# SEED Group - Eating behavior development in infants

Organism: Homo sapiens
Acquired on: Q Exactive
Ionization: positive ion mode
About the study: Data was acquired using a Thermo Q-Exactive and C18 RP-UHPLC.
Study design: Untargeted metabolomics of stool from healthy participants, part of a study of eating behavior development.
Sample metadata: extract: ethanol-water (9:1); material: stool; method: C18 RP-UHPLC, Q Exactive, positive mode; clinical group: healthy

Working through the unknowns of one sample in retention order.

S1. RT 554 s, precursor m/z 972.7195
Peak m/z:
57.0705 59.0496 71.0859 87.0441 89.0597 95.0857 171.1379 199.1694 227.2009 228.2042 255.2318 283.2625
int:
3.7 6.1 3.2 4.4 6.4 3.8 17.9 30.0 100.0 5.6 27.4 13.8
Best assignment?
Ion C50H102NO16+, likely [M+NH4]+ of C50H98O16; structure open. Likely class: Glycerolipids. A better scan would help confirm this.
Chance of each structure for C50H98O16 [M+NH4]+: 0.30 CCCCCCCCCCCC(=O)OCCOCCOCCOCCOCCOCCOCCOCCOCCOCCOCCOCCOCCOC(=O)CCCCCCCCCCC | 0.06 CCCCCCCCCCCCCC(=O)OCCOCCOCCOCCOCCOCCOCCOCCOCCOCCOCCOCCOCCOC(=O)CCCCCCCCC (in silico) | 0.64 other
Peaks: 283.2625 = C18H35O2+ | 255.2318 = C16H31O2+ | 227.2009 = C14H27O2+ | 199.1694 = C12H23O2+ | 171.1379 = C10H19O2+ | 89.0597 = C4H9O2+ | 87.0441 = C4H7O2+ | 59.0496 = C3H7O+

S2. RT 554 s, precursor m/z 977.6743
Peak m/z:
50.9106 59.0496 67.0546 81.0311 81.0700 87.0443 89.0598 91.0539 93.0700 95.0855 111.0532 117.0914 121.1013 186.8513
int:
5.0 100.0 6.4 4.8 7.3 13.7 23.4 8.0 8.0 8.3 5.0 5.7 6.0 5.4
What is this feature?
Ion C50H98NaO16+, likely [M+Na]+ of C50H98O16; structure open. Likely class: Glycerolipids. This ion alone may not settle the call.
Peaks: 121.1013 = C9H13+ | 117.0914 = C6H13O2+ | 95.0855 = C7H11+ | 93.0700 = C7H9+ | 91.0539 = C7H7+ | 89.0598 = C4H9O2+ | 87.0443 = C4H7O2+ | 81.0700 = C6H9+ | 81.0311 = C3H6NaO+ | 67.0546 = C5H7+ | 59.0496 = C3H7O+

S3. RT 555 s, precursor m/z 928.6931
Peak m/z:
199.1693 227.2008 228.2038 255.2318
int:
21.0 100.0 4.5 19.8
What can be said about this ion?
Tentatively CCCCCCCCCCCC(=O)OCCOCCOCCOCCOCCOCCOCCOCCOCCOCCOCCOCCOC(=O)CCCCCCCCCCC or a related isomer (C48H94O15, [M+NH4]+). Likely class: Glycerolipids.
Chance of each structure for C48H94O15 [M+NH4]+: 0.54 CCCCCCCCCCCC(=O)OCCOCCOCCOCCOCCOCCOCCOCCOCCOCCOCCOCCOC(=O)CCCCCCCCCCC | 0.05 CCCCCCCCCCCCCC(=O)OCCOCCOCCOCCOCCOCCOCCOCCOCCOCCOCCOCCOC(=O)CCCCCCCCC (in silico) | 0.41 other
Peaks: 255.2318 = C16H31O2+ | 227.2008 = C14H27O2+ | 199.1693 = C12H23O2+

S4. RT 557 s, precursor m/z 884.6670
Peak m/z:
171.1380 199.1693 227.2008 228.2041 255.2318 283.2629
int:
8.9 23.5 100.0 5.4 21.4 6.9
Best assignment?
Ion C46H94NO14+, likely [M+NH4]+ of C46H90O14; structure open.
Chance of each structure for C46H90O14 [M+NH4]+: 0.30 CCCCCCCCCCCC(=O)OCCOCCOCCOCCOCCOCCOCCOCCOCCOCCOCCOC(=O)CCCCCCCCCCC | 0.08 CCCCCCCCCCCCCC(=O)OCCOCCOCCOCCOCCOCCOCCOCCOCCOCCOCCOC(=O)CCCCCCCCC (in silico) | 0.62 other
Peaks: 283.2629 = C18H35O2+ | 255.2318 = C16H31O2+ | 227.2008 = C14H27O2+ | 199.1693 = C12H23O2+ | 171.1380 = C10H19O2+

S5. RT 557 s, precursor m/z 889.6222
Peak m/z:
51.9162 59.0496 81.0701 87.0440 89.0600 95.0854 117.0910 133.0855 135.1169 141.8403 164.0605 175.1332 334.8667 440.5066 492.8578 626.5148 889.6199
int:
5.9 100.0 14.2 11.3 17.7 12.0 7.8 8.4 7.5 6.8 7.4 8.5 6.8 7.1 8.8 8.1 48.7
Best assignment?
Tentatively CCCCCCCCCCCC(=O)OCCOCCOCCOCCOCCOCCOCCOCCOCCOCCOCCOC(=O)CCCCCCCCCCC or a related isomer (C46H90O14, [M+Na]+). Likely class: Glycerolipids. A better scan would help confirm this.
Chance of each structure for C46H90O14 [M+Na]+: 0.62 CCCCCCCCCCCC(=O)OCCOCCOCCOCCOCCOCCOCCOCCOCCOCCOCCOC(=O)CCCCCCCCCCC | 0.38 other
Peaks: 889.6199 = C46H90NaO14+ (precursor) | 175.1332 = C9H19O3+ | 135.1169 = C10H15+ | 117.0910 = C6H13O2+ | 95.0854 = C7H11+ | 89.0600 = C4H9O2+ | 87.0440 = C4H7O2+ | 81.0701 = C6H9+ | 59.0496 = C3H7O+

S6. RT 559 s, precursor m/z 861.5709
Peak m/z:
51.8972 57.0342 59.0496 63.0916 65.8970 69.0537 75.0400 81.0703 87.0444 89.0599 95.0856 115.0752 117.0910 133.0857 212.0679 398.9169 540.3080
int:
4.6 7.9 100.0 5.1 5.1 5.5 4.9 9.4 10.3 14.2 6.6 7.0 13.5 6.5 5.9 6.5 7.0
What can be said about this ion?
Best ion formula, uncertain: C44H86KO13+. This ion alone may not settle the call.
Peaks: 117.0910 = C6H13O2+ | 115.0752 = C6H11O2+ | 95.0856 = C7H11+ | 87.0444 = C4H7O2+ | 81.0703 = C6H9+ | 59.0496 = C3H7O+ | 57.0342 = C3H5O+

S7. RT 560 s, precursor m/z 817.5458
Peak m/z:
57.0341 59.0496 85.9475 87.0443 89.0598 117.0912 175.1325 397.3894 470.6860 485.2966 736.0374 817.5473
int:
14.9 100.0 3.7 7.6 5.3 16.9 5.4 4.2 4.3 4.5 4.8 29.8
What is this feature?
By mass alone: 117.0912 C6H13O2+, 89.0598 C4H9O2+, 87.0443 C4H7O2+, 59.0496 C3H7O+, 57.0341 C3H5O+.

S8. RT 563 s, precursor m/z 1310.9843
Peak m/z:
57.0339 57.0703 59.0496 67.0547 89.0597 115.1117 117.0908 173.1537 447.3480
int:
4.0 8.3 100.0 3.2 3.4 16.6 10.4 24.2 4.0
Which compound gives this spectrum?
By mass alone: 59.0496 C3H7O+, 57.0703 C4H9+.

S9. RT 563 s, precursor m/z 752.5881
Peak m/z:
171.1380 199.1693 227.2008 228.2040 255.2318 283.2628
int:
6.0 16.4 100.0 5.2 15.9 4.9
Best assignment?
Tentatively CCCCCCCCCCCC(=O)OCCOCCOCCOCCOCCOCCOCCOCCOC(=O)CCCCCCCCCCC or a related isomer (C40H78O11, [M+NH4]+). Likely class: Glycerolipids.
Chance of each structure for C40H78O11 [M+NH4]+: 0.52 CCCCCCCCCCCC(=O)OCCOCCOCCOCCOCCOCCOCCOCCOC(=O)CCCCCCCCCCC | 0.06 CCCCCCCCCCCCCC(=O)OCCOCCOCCOCCOCCOCCOCCOCCOC(=O)CCCCCCCCC (in silico) | 0.42 other
Peaks: 283.2628 = C18H35O2+ | 255.2318 = C16H31O2+ | 227.2008 = C14H27O2+ | 199.1693 = C12H23O2+ | 171.1380 = C10H19O2+

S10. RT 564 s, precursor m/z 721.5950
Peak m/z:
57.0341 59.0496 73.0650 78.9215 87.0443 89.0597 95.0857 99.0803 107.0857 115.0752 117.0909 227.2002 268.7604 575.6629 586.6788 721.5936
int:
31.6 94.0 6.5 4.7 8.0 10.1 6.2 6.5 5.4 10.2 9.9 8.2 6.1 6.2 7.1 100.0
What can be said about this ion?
Tentatively CCCCCCCCCCCCCCCCCC(=O)OCCOCCOCCOCCOC(=O)CCCCCCCCCCCCCCC or a related isomer (C42H82O7, [M+Na]+). This ion alone may not settle the call.
Peaks: 721.5936 = C42H82NaO7+ (precursor) | 227.2002 = C14H27O2+ | 117.0909 = C6H13O2+ | 115.0752 = C6H11O2+ | 107.0857 = C8H11+ | 99.0803 = C6H11O+ | 95.0857 = C7H11+ | 87.0443 = C4H7O2+ | 73.0650 = C4H9O+ | 59.0496 = C3H7O+ | 57.0341 = C3H5O+

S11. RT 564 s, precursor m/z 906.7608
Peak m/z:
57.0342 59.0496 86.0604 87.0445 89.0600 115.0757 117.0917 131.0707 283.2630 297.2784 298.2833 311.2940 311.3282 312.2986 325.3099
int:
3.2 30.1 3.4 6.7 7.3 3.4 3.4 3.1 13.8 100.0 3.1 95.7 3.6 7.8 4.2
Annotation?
By mass alone: 89.0600 C4H9O2+, 87.0445 C4H7O2+, 59.0496 C3H7O+.

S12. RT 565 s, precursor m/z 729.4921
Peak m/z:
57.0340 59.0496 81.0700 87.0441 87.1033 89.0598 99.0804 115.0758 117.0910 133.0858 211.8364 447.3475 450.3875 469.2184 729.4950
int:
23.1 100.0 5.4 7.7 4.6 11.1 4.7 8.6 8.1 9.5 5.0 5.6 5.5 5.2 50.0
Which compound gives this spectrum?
Ion C38H74KO10+, likely [M+K]+ of C38H74O10; structure open. This ion alone may not settle the call.
Peaks: 729.4950 = C38H74KO10+ (precursor) | 117.0910 = C6H13O2+ | 115.0758 = C6H11O2+ | 99.0804 = C6H11O+ | 87.0441 = C4H7O2+ | 81.0700 = C6H9+ | 59.0496 = C3H7O+ | 57.0340 = C3H5O+

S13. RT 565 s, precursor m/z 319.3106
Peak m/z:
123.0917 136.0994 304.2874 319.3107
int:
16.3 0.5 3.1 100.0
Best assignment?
Ion C21H39N2+, likely [M+H]+ of C21H38N2; structure open.
Peaks: 319.3107 = C21H39N2+ (precursor) | 304.2874 = C20H36N2+• | 123.0917 = C7H11N2+

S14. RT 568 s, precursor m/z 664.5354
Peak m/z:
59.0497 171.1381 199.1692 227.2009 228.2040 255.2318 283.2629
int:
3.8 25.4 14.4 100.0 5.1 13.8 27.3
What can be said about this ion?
Tentatively CCCCCCCCCCCCCCCC(=O)OCCOCCOCCOCCOCCOCCOC(=O)CCCCCCC or a related isomer (C36H70O9, [M+NH4]+). Likely class: Fatty Acyls.
Chance of each structure for C36H70O9 [M+NH4]+: 0.29 CCCCCCCCCCCCCCCC(=O)OCCOCCOCCOCCOCCOCCOC(=O)CCCCCCC | 0.28 CCCCCCCCCCCC(=O)OCCOCCOCCOCCOCCOCCOC(=O)CCCCCCCCCCC | 0.04 CCCCCCCCCCCCCC(=O)OCCOCCOCCOCCOCCOCCOC(=O)CCCCCCCCC (in silico) | 0.39 other
Peaks: 283.2629 = C18H35O2+ | 255.2318 = C16H31O2+ | 227.2009 = C14H27O2+ | 199.1692 = C12H23O2+ | 171.1381 = C10H19O2+
